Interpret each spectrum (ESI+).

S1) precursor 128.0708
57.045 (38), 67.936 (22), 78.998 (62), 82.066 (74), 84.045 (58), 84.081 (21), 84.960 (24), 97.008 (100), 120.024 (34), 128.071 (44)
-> Ion formula probably C6H10NO2+. This spectrum alone may not be enough to confirm it. RT = 7.3 min

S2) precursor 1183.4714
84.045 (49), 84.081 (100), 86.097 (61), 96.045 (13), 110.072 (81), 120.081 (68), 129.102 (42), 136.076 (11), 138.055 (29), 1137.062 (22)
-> Small ions: 136.076 C8H10NO+, 120.081 C8H10N+, 96.045 C5H6NO+, 86.097 C5H12N+, 84.081 C5H10N+, 84.045 C4H6NO+. RT = 6.2 min

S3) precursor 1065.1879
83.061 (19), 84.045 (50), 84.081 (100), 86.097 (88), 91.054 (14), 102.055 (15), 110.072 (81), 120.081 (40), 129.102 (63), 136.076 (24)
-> Small ions: 120.081 C8H10N+, 110.072 C5H8N3+, 102.055 C4H8NO2+, 91.054 C7H7+, 86.097 C5H12N+, 84.081 C5H10N+, 84.045 C4H6NO+, 83.061 C4H7N2+. RT = 6.2 min

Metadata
Sample origin: Mus musculus
MS platform: Q Exactive
Latitude and longitude as deposited: 35.19 N, 97.44 W
Method: C8 column, positive mode, Q Exactive
Material: heart slices
Extract: methanol-water (1:1)
Title: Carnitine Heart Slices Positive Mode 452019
